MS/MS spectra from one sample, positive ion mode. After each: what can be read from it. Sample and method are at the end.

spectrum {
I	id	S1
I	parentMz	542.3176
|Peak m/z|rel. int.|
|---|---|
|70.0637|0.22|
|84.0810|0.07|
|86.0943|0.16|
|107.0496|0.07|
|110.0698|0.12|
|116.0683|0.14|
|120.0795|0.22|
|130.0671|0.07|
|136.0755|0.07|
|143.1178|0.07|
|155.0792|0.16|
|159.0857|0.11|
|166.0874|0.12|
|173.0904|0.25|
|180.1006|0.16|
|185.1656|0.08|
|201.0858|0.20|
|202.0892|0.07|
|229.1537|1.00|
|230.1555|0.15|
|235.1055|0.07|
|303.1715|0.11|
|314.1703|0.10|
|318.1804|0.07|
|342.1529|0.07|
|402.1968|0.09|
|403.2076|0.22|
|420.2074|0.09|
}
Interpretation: Tentative composition C25H44N5O8+. (p = 0.71). RT = 3.4 min.
Peak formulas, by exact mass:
- 70.0637: C4H8N+
- 84.0810: C5H10N+
- 110.0698: C5H8N3+
- 120.0795: C8H10N+
- 136.0755: C8H10NO+
- 143.1178: C7H15N2O+
- 155.0792: C5H9N5O+•
- 159.0857: C5H11N4O2+
- 173.0904: C7H13N2O3+
- 180.1006: C10H14NO2+
- 201.0858: C8H13N2O4+
- 229.1537: C11H21N2O3+
- 235.1055: C12H15N2O3+
- 303.1715: C22H23O+
- 342.1529: C16H24NO7+
- 402.1968: C16H28N5O7+ loss of C9H16O
- 420.2074: C16H30N5O8+ loss of C9H14
Candidates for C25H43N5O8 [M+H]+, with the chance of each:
- 0.06 CCC(C)C(NC(=O)C(CCC(=O)O)NC(=O)C(C)N)C(=O)N1CCCC1C(=O)NC(CC(C)C)C(=O)O (in silico)
- 0.05 CCC(C)C(NC(=O)C(CCC(=O)O)NC(=O)C(C)N)C(=O)NC(CC(C)C)C(=O)N1CCCC1C(=O)O (in silico)
- 0.03 CC(C)CC(N)C(=O)NC(C)C(=O)NC(CCC(=O)O)C(=O)N1CCCC1C(=O)NC(CC(C)C)C(=O)O (in silico)
- 0.86 other

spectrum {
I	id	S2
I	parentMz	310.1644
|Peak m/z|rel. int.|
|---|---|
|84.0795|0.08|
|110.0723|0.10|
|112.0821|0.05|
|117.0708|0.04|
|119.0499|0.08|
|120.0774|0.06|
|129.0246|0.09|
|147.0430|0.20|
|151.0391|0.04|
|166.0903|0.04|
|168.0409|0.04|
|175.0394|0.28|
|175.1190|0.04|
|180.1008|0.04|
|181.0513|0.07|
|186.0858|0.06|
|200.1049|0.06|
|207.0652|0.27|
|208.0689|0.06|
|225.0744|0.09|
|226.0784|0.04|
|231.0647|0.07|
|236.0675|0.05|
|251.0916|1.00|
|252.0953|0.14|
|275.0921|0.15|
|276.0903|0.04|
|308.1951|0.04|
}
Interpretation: Tentative composition C16H24NO5+. This spectrum alone may not be enough to confirm it. RT = 2.7 min

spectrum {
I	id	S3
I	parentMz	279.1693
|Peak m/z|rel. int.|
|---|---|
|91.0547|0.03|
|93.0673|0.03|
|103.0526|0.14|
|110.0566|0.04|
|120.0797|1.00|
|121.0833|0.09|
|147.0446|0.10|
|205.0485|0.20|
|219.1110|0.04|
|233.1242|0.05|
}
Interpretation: Likely formula C15H22N2O3 ([M+H]+, ion C15H23N2O3+). Class: Carboxylic acids and derivatives. A better scan would help confirm this. (p = 0.88). RT = 3.6 min.
Peak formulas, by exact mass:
- 103.0526: C8H7+ loss of C7H16N2O3
- 120.0797: C8H10N+ loss of C7H13NO3
Candidates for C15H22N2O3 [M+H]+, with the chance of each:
- 0.10 H-Phe-Leu-OH, CC(C)CC(NC(=O)C(N)Cc1ccccc1)C(=O)O
- 0.90 other

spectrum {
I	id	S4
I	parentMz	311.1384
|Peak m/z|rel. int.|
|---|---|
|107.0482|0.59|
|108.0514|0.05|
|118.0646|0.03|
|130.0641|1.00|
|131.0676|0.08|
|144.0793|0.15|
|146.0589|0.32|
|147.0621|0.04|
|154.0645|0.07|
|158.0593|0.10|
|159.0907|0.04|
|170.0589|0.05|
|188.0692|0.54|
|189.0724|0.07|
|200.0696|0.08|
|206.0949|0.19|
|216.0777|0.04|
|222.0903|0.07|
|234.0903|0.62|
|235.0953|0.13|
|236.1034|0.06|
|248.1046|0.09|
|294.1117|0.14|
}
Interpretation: Tentatively O=C(O)C(Cc1c[nH]c2ccccc12)NCc1ccc(O)cc1 or a related isomer (C18H18N2O3, [M+H]+). (p = 0.51). RT = 2.9 min.
Peak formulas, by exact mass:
- 107.0482: C7H7O+
- 130.0641: C9H8N+ loss of C9H11NO3
- 144.0793: C10H10N+ loss of C8H9NO3
- 146.0589: C9H8NO+ loss of C9H11NO2
- 154.0645: C11H8N+ loss of C7H11NO3
- 158.0593: C10H8NO+ loss of C8H11NO2
- 170.0589: C11H8NO+ loss of C7H11NO2
- 188.0692: C11H10NO2+ loss of C7H9NO
- 200.0696: C12H10NO2+ loss of C6H9NO
- 206.0949: C15H12N+ loss of C3H7NO3
- 222.0903: C15H12NO+ loss of C3H7NO2
- 234.0903: C16H12NO+ loss of C2H7NO2
- 248.1046: C17H14NO+ loss of CH5NO2
- 294.1117: C18H16NO3+ loss of NH3
Candidates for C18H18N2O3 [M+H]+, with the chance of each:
- 0.28 O=C(O)C(Cc1c[nH]c2ccccc12)NCc1ccc(O)cc1
- 0.04 O=C(O)C(Cc1c[nH]c2ccccc12)NCc1ccccc1O
- 0.68 other

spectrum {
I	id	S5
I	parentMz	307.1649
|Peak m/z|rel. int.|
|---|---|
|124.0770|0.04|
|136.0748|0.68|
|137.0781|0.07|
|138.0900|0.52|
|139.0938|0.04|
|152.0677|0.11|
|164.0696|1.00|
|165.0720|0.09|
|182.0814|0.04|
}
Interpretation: Composition C16H23N2O4+; not identified further. A better scan would help confirm this. (p = 0.96). RT = 3.3 min.
Peak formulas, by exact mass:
- 136.0748: C8H10NO+ loss of C8H13NO3
- 138.0900: C8H12NO+ loss of C8H11NO3
- 164.0696: C9H10NO2+ loss of C7H13NO2

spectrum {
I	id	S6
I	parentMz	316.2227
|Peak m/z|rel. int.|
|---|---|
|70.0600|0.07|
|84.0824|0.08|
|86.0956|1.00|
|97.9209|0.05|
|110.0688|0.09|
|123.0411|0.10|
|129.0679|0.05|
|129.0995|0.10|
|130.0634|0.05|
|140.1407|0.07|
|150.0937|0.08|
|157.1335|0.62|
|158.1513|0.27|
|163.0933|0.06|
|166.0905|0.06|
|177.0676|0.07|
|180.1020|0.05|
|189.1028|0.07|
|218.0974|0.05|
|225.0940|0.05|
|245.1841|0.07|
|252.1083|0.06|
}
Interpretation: Likely formula C15H29N3O4 ([M+H]+, ion C15H30N3O4+). A better scan would help confirm this. (p = 0.93). RT = 3.0 min.
Peak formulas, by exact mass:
- 86.0956: C5H12N+
- 130.0634: C9H8N+ loss of C6H22N2O4
- 245.1841: C12H25N2O3+ loss of C3H5NO
Candidates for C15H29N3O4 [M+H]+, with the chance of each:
- 0.12 Leu-Ala-Leu, CC(C)CC(N)C(=O)NC(C)C(=O)NC(CC(C)C)C(=O)O
- 0.88 other

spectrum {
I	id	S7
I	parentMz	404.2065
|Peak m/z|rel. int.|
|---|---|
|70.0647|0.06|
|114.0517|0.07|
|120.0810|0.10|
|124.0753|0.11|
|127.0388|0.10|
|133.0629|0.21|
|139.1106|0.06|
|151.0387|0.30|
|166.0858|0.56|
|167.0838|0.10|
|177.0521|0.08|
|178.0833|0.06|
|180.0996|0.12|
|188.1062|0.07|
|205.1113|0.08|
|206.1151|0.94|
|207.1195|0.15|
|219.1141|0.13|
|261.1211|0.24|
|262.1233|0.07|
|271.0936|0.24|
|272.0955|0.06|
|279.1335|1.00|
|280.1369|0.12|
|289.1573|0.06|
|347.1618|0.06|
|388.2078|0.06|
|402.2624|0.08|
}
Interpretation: Small ions: 166.0858 C9H12NO2+, 127.0388 C6H7O3+, 124.0753 C7H10NO+, 70.0647 C4H8N+. RT = 3.6 min

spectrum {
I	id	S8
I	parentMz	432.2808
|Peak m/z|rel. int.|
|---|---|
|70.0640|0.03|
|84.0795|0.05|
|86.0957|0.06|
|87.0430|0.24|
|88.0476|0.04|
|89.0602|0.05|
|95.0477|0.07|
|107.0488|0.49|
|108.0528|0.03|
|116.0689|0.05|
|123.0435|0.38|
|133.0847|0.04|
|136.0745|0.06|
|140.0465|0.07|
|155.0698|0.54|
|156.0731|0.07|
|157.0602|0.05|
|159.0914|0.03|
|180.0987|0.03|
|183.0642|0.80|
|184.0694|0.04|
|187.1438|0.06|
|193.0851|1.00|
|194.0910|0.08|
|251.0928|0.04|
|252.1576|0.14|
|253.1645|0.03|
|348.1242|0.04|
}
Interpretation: [M+NH4]+ of C18H38O10, probably Nonaethylene glycol, OCCOCCOCCOCCOCCOCCOCCOCCOCCO. (p = 0.88). RT = 3.0 min.
Peak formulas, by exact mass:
- 87.0430: C4H7O2+
- 95.0477: C6H7O+
- 107.0488: C7H7O+
- 123.0435: C7H7O2+
- 133.0847: C6H13O3+ (*CCOCCOCCO)
- 155.0698: C8H11O3+
- 183.0642: C9H11O4+
- 193.0851: C11H13O3+
Candidates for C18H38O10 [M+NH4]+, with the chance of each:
- 0.88 Nonaethylene glycol, OCCOCCOCCOCCOCCOCCOCCOCCOCCO
- 0.12 other

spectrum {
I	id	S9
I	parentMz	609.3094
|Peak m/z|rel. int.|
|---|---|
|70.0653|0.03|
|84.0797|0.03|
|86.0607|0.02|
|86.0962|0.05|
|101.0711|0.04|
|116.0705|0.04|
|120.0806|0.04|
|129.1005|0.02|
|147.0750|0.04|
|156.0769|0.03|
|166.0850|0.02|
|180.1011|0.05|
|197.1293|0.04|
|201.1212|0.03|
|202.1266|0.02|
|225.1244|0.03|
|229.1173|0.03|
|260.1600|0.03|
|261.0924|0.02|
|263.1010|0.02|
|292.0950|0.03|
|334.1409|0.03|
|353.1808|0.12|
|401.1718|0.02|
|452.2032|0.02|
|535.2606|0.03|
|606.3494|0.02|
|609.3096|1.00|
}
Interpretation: Small ions: 147.0750 C5H11N2O3+, 120.0806 C8H10N+, 116.0705 C5H10NO2+, 101.0711 C4H9N2O+, 86.0962 C5H12N+, 84.0797 C5H10N+, 70.0653 C4H8N+. RT = 3.3 min

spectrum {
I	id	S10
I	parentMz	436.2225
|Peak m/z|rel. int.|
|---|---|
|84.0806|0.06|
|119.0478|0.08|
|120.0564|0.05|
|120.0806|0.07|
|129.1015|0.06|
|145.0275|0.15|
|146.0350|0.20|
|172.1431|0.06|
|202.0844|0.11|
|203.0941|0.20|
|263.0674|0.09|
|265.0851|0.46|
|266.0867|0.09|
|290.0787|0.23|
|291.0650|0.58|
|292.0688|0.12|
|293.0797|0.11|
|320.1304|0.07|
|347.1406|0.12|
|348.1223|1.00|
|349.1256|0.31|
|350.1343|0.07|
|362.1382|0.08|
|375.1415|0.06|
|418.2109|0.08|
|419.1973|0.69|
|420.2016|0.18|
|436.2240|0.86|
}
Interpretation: Small ions: 129.1015 C6H13N2O+, 120.0806 C8H10N+, 84.0806 C5H10N+. RT = 3.1 min

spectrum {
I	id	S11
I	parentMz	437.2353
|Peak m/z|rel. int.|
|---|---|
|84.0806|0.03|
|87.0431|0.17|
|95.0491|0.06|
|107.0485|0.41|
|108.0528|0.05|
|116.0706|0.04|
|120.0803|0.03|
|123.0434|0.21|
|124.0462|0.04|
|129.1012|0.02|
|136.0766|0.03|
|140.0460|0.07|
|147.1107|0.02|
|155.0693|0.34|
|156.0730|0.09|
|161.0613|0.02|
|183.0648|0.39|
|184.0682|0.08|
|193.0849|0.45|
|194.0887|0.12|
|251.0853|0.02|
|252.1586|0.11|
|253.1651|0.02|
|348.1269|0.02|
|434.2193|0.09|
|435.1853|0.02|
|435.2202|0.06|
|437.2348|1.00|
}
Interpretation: [M+Na]+ of C18H38O10; best candidate, uncertain: Nonaethylene glycol, OCCOCCOCCOCCOCCOCCOCCOCCOCCO. Class: Organooxygen compounds. This ion alone may not settle the call. (p = 0.69). RT = 3.0 min.
Peak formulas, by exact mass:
- 87.0431: C4H7O2+
- 95.0491: C6H7O+
- 107.0485: C7H7O+
- 123.0434: C7H7O2+
- 140.0460: C7H8O3+•
- 155.0693: C8H11O3+
- 183.0648: C9H11O4+
- 193.0849: C11H13O3+
- 437.2348: C18H38NaO10+ precursor

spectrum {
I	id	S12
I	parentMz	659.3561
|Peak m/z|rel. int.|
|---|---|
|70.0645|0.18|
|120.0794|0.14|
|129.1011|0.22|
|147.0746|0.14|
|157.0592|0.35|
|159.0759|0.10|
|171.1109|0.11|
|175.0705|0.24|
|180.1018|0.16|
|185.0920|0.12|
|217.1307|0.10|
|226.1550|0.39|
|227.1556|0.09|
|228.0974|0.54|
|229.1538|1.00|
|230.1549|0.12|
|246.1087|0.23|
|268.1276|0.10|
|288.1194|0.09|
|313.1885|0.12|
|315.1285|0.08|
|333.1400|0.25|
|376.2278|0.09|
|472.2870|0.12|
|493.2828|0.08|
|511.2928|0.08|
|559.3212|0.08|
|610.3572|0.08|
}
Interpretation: Small ions: 157.0592 C6H9N2O3+, 147.0746 C5H11N2O3+, 120.0794 C8H10N+, 70.0645 C4H8N+. RT = 3.6 min

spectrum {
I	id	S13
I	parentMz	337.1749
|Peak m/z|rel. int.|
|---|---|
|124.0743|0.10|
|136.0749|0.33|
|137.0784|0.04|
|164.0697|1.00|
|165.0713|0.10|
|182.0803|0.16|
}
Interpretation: Tentative composition C17H25N2O5+. (p = 0.54). RT = 3.5 min.
Peak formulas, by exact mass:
- 124.0743: C7H10NO+
- 136.0749: C8H10NO+
- 164.0697: C9H10NO2+ loss of C8H15NO3
- 182.0803: C9H12NO3+ loss of C8H13NO2

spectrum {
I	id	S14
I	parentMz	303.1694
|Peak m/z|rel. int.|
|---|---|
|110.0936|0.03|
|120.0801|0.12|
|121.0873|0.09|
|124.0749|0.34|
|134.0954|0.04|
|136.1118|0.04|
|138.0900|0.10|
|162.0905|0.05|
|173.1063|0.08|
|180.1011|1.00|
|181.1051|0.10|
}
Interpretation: Tentative composition C17H23N2O3+. (p = 0.53). RT = 3.4 min.
Peak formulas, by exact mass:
- 120.0801: C8H10N+ loss of C9H13NO3
- 124.0749: C7H10NO+ loss of C10H13NO2
- 138.0900: C8H12NO+ loss of C9H11NO2
- 162.0905: C10H12NO+ loss of C7H11NO2
- 173.1063: C11H13N2+ loss of C6H10O3
- 180.1011: C10H14NO2+ loss of C7H9NO

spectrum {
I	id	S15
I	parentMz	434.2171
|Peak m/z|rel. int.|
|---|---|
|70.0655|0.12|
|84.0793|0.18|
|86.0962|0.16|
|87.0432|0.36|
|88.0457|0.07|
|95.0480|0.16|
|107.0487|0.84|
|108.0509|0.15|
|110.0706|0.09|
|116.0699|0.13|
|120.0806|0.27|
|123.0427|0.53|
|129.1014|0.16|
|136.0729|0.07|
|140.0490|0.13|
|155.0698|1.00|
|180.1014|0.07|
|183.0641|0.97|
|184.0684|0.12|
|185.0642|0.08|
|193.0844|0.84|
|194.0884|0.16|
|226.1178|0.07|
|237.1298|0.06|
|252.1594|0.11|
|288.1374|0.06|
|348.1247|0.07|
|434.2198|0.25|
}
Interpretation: Small ions: 155.0698 C8H11O3+, 120.0806 C8H10N+, 116.0699 C5H10NO2+, 107.0487 C7H7O+, 87.0432 C4H7O2+, 86.0962 C5H12N+, 84.0793 C5H10N+, 70.0655 C4H8N+. RT = 3.0 min

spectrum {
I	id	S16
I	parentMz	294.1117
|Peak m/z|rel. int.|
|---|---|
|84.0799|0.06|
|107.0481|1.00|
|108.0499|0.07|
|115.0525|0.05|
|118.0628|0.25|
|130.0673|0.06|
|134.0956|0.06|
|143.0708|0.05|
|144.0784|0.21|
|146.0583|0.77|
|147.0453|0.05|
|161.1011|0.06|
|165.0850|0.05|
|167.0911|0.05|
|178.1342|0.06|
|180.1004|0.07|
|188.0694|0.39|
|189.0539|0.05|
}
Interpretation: Tentative composition C18H16NO3+. (p = 0.57). RT = 3.4 min.
Peak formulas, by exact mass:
- 107.0481: C7H7O+ loss of C11H9NO2
- 115.0525: C9H7+ loss of C9H9NO3
- 146.0583: C9H8NO+ loss of C9H8O2
- 188.0694: C11H10NO2+ loss of C7H6O
- 189.0539: C11H9O3+ loss of C7H7N

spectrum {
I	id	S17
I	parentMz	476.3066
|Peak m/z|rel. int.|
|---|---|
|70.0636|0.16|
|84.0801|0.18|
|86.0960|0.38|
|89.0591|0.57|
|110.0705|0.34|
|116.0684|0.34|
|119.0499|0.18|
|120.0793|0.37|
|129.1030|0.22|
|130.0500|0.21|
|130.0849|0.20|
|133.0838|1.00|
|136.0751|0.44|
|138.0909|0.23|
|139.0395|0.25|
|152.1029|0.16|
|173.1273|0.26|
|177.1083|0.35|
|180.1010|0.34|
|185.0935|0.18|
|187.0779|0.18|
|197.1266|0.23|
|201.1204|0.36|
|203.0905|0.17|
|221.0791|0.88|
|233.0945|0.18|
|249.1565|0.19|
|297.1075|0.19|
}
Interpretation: Tentative composition C20H46NO11+. A better scan would help confirm this. RT = 3.1 min

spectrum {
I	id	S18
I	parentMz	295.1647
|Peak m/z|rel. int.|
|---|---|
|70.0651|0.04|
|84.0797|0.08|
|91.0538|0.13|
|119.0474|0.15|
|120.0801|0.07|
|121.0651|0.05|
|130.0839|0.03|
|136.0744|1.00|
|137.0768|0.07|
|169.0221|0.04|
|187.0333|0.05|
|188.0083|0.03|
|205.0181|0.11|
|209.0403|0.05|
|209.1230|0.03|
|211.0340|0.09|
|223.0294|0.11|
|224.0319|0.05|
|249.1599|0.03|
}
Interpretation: Tentative composition C15H23N2O4+. This ion alone may not settle the call. (p = 0.58). RT = 2.7 min.
Peak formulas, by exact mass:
- 70.0651: C4H8N+
- 84.0797: C5H10N+
- 91.0538: C7H7+
- 119.0474: C8H7O+ loss of C7H16N2O3
- 120.0801: C8H10N+ loss of C7H13NO4
- 136.0744: C8H10NO+ loss of C7H13NO3

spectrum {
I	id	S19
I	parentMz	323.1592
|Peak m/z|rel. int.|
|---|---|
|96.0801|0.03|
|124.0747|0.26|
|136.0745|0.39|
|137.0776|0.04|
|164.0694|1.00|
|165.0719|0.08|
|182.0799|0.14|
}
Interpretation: Tentative composition C16H23N2O5+. (p = 0.51). RT = 3.1 min.
Peak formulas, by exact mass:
- 124.0747: C7H10NO+ loss of C9H13NO4
- 136.0745: C8H10NO+ loss of C8H13NO4
- 164.0694: C9H10NO2+ loss of C7H13NO3
- 182.0799: C9H12NO3+ loss of C7H11NO2

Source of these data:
Sample origin: Homo sapiens
Instrument: maXis
Preparation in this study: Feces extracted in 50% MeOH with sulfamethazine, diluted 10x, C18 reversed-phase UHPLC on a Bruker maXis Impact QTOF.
Run details: method: C18 RP-UHPLC, Bruker maXis Impact; clinical group: HIV infection with opioid and methamphetamine addiction; treatment: no buffer; extract: 50% methanol; material: feces
Data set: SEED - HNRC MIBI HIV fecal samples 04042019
Tags: CMI, SEED, HIV, fecal, Human
Repository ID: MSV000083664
